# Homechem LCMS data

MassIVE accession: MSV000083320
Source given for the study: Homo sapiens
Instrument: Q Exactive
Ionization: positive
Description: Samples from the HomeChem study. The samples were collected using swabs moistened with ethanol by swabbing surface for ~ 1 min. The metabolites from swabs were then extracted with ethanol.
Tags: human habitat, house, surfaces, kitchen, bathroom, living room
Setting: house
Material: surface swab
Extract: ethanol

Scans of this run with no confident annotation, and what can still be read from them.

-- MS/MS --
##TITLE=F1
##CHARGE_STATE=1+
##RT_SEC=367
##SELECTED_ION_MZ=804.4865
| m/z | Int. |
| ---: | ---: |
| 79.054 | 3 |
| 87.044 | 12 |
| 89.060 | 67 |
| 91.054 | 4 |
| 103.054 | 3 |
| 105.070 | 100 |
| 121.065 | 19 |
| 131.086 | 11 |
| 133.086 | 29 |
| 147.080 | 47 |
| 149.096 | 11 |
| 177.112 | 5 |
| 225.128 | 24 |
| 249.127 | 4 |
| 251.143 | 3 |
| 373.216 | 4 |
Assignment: C44H70NO12+; most likely C44H66O12 as [M+NH4]+. No structure assigned. Confidence 0.71.
Fragment ions: 87.044 = C4H7O2+; 105.070 = C8H9+; 121.065 = C8H9O+; 131.086 = C10H11+; 147.080 = C10H11O+; 149.096 = C10H13O+; 225.128 = C16H17O+; 249.127 = C18H17O+; 373.216 = C26H29O2+

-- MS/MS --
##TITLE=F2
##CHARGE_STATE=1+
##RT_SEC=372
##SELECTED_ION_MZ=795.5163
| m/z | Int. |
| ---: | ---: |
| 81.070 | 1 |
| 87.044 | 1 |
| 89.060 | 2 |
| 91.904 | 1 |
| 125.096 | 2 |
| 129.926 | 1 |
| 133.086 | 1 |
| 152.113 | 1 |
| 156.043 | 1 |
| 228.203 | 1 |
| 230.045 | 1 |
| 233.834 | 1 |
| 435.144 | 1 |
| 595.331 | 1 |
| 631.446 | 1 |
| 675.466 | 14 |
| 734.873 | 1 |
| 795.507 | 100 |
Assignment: Fragments with one fitting formula: 133.086 C6H13O3+, 125.096 C8H13O+, 89.060 C4H9O2+, 87.044 C4H7O2+, 81.070 C6H9+. Often a marker: 89.060 (polyethylene glycol unit); isomers are possible. Formula: undetermined. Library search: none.

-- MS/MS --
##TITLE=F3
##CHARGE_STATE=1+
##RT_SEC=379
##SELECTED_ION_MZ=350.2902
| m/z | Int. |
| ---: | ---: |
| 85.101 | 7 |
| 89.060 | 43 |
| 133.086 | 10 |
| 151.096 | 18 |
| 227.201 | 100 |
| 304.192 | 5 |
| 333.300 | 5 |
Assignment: Composition C18H40NO5+; not identified further. Some main peaks are unassigned, so the spectrum may be mixed.

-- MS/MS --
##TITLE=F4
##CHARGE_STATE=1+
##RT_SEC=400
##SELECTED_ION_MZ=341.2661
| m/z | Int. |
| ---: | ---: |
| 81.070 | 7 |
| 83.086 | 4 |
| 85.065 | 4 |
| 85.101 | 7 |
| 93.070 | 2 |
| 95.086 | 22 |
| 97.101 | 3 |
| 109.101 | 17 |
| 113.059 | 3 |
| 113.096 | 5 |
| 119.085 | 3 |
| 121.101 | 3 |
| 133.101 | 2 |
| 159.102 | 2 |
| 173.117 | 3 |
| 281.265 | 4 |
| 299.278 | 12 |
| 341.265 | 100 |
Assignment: [M+Na]+ of C18H38O4; probably Triethylene Glycol Monododecyl Ether, CCCCCCCCCCCCOCCOCCOCCO or a near isomer. Class: Organooxygen compounds. Another ion of the same compound would help confirm this. Confidence 0.74.
Fragment ions: 81.070 = C6H9+; 83.086 = C6H11+; 85.065 = C5H9O+; 85.101 = C6H13+; 93.070 = C7H9+; 95.086 = C7H11+; 97.101 = C7H13+; 109.101 = C8H13+; 113.059 = C6H9O2+; 113.096 = C7H13O+; 119.085 = C9H11+; 121.101 = C9H13+; 133.101 = C10H13+; 159.102 = C8H15O3+; 173.117 = C9H17O3+; 341.265 = C18H38NaO4+ (precursor)

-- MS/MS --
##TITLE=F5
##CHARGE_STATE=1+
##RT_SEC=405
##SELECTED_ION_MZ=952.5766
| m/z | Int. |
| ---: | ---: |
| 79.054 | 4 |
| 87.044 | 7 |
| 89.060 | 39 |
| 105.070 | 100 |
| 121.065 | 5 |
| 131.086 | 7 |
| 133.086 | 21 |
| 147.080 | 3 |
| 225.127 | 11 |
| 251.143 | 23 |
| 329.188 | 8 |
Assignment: Fragments with one fitting formula: 133.086 C6H13O3+, 131.086 C10H11+, 121.065 C8H9O+, 105.070 C8H9+, 89.060 C4H9O2+, 87.044 C4H7O2+. Often a marker: 133.086 (polyethylene glycol unit), 89.060 (polyethylene glycol unit); isomers are possible. Formula: undetermined. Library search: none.

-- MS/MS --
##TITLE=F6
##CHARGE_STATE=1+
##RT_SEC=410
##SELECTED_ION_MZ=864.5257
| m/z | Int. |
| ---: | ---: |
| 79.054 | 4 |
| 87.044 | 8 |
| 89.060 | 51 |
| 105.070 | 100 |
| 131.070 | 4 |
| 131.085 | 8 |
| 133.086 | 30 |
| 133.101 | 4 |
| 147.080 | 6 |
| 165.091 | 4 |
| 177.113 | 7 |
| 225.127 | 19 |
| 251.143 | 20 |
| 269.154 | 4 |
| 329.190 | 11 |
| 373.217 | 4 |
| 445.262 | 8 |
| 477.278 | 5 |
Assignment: Fragments with one fitting formula: 133.086 C6H13O3+, 131.085 C10H11+, 105.070 C8H9+, 89.060 C4H9O2+, 87.044 C4H7O2+. Often a marker: 133.086 (polyethylene glycol unit), 89.060 (polyethylene glycol unit); isomers are possible. Formula: undetermined. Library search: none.

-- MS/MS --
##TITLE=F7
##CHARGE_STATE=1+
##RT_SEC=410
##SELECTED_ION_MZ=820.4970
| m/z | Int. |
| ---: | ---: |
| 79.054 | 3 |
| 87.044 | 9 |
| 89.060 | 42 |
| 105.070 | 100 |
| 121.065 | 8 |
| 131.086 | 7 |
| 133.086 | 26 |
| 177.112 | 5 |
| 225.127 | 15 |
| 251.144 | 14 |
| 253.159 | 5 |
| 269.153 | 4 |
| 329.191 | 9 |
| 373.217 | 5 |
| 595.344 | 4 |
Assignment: Fragments with one fitting formula: 133.086 C6H13O3+, 131.086 C10H11+, 121.065 C8H9O+, 105.070 C8H9+, 89.060 C4H9O2+, 87.044 C4H7O2+. Often a marker: 133.086 (polyethylene glycol unit), 89.060 (polyethylene glycol unit); isomers are possible. Formula: undetermined. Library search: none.

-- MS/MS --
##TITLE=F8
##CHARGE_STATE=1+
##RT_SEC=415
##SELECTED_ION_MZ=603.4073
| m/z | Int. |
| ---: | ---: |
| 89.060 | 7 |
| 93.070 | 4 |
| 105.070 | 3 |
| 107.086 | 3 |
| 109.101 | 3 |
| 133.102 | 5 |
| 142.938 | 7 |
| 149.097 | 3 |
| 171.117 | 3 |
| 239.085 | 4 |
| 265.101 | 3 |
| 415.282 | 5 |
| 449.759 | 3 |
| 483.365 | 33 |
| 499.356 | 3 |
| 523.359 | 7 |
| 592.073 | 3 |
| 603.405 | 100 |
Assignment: C30H60NaO10+; most likely C30H60O10 as [M+Na]+. No structure assigned. Another ion of the same compound would help confirm this. Confidence 0.83.
Fragment ions: 89.060 = C4H9O2+; 93.070 = C7H9+; 105.070 = C8H9+; 107.086 = C8H11+; 109.101 = C8H13+; 133.102 = C10H13+; 149.097 = C10H13O+; 171.117 = C13H15+; 483.365 = C26H52NaO6+; 603.405 = C30H60NaO10+ (precursor)

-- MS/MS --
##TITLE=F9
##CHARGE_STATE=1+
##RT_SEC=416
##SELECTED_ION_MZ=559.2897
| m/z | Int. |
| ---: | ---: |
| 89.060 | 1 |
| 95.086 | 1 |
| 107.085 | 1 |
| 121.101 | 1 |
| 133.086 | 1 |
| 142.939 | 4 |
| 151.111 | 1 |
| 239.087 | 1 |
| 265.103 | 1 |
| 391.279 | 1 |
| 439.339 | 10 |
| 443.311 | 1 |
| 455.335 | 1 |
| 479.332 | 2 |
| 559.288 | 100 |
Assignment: Ion formula probably C29H44NaO9+. This scan alone may not settle the call.

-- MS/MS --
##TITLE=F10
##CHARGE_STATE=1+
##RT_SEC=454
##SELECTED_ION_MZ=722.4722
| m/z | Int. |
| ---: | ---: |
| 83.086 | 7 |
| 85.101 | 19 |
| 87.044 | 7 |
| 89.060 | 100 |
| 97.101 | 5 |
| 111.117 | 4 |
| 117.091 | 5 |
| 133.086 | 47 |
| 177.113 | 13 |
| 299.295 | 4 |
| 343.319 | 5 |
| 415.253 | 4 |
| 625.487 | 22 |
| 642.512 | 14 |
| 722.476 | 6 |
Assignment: Fragments with one fitting formula: 133.086 C6H13O3+, 117.091 C6H13O2+, 89.060 C4H9O2+, 87.044 C4H7O2+, 85.101 C6H13+, 83.086 C6H11+. Often a marker: 133.086 (polyethylene glycol unit), 89.060 (polyethylene glycol unit); isomers are possible. Formula: undetermined. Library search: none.

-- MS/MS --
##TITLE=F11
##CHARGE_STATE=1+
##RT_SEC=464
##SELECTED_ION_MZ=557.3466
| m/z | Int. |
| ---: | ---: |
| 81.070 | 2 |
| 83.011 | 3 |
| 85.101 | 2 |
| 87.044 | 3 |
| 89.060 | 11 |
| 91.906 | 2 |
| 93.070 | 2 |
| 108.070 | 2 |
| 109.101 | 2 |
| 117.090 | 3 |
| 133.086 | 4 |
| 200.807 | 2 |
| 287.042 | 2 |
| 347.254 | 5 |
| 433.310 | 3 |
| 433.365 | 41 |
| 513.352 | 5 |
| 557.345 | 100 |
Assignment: Fragments with one fitting formula: 133.086 C6H13O3+, 89.060 C4H9O2+, 87.044 C4H7O2+, 81.070 C6H9+. Often a marker: 89.060 (polyethylene glycol unit); isomers are possible. Formula candidates: C25H53N2O9S+ 0.27. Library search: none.

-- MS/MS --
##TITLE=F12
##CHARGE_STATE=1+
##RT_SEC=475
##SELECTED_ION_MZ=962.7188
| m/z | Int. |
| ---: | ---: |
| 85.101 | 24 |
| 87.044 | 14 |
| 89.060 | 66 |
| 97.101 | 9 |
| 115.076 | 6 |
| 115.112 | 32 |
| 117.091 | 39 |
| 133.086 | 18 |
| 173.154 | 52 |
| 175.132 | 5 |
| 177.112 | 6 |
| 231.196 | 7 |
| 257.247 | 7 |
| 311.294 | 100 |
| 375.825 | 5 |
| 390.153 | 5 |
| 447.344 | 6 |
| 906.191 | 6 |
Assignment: Fragments with one fitting formula: 173.154 C10H21O2+, 133.086 C6H13O3+, 117.091 C6H13O2+, 115.112 C7H15O+, 115.076 C6H11O2+, 97.101 C7H13+, 89.060 C4H9O2+, 87.044 C4H7O2+, 85.101 C6H13+. Often a marker: 133.086 (polyethylene glycol unit), 89.060 (polyethylene glycol unit); isomers are possible. Formula: undetermined. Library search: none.

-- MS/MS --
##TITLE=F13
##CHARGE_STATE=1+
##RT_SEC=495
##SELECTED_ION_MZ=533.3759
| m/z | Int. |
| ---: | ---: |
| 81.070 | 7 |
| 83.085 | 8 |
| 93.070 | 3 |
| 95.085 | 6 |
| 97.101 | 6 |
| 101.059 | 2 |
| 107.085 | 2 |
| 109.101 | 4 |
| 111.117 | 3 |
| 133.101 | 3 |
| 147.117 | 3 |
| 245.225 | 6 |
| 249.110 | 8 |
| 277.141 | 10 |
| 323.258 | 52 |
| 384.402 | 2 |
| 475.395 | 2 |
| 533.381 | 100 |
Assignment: Fragments with one fitting formula: 147.117 C11H15+, 133.101 C10H13+, 111.117 C8H15+, 109.101 C8H13+, 97.101 C7H13+, 95.085 C7H11+, 93.070 C7H9+, 83.085 C6H11+, 81.070 C6H9+. Formula: undetermined. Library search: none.

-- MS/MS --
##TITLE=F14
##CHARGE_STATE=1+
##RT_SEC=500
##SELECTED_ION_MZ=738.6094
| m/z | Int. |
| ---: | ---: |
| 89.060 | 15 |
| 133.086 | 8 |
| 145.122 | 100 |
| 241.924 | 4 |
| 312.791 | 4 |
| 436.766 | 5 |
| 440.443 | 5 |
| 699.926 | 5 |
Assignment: Ion formula probably C40H84NO10+. Another ion of the same compound would help confirm this. Confidence 0.55.
Fragment ions: 145.122 = C8H17O2+

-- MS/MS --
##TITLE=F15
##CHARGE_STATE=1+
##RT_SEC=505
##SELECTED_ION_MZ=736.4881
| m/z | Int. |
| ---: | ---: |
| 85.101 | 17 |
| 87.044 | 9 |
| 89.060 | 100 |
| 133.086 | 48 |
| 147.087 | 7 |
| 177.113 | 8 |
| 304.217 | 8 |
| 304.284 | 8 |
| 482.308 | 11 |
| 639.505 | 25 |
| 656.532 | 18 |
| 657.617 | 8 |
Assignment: Tentatively CCCCCCCCCCCCCCCCOCCOCCOCCOCCOCCOCCOCCOCCOCCOS(=O)(=O)O or a related isomer (C34H70O13S, [M+NH4]+). Confidence 0.51.
Fragment ions: 85.101 = C6H13+; 87.044 = C4H7O2+; 89.060 = C4H9O2+; 133.086 = C6H13O3+; 177.113 = C8H17O4+; 304.284 = C17H38NO3+; 639.505 = C34H71O10+
Candidates for C34H70O13S [M+NH4]+, with the chance of each: CCCCCCCCCCCCCCCCOCCOCCOCCOCCOCCOCCOCCOCCOCCOS(=O)(=O)O (51%); something else (49%)

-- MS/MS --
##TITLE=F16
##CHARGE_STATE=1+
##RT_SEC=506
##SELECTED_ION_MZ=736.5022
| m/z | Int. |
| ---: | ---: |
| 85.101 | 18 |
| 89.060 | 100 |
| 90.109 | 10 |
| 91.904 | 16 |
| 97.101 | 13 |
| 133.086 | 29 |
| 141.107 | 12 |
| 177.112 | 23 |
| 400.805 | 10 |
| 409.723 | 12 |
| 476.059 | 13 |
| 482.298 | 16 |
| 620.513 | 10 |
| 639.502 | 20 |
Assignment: Fragments with one fitting formula: 133.086 C6H13O3+, 97.101 C7H13+, 89.060 C4H9O2+, 85.101 C6H13+. Often a marker: 133.086 (polyethylene glycol unit), 89.060 (polyethylene glycol unit); isomers are possible. Formula: undetermined. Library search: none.

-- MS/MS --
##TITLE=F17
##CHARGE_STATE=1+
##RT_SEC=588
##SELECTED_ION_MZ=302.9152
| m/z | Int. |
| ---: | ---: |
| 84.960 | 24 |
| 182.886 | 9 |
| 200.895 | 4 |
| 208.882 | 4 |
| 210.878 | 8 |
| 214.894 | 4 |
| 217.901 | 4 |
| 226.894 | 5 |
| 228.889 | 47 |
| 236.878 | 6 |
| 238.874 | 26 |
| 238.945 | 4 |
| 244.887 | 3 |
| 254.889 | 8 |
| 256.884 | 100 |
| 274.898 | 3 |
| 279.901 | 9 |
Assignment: Likely inorganic or metal-containing ion. Confidence 0.80.

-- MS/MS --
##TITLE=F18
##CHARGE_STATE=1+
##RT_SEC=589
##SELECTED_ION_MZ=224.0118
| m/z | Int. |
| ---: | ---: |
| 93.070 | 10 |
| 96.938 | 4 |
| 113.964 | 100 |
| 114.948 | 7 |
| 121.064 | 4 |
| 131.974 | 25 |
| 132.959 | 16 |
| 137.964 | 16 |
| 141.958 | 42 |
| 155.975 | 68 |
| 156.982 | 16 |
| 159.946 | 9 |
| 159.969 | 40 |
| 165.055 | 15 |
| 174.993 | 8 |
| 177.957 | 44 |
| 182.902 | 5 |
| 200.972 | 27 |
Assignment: Likely inorganic or metal-containing ion. Confidence 0.80.
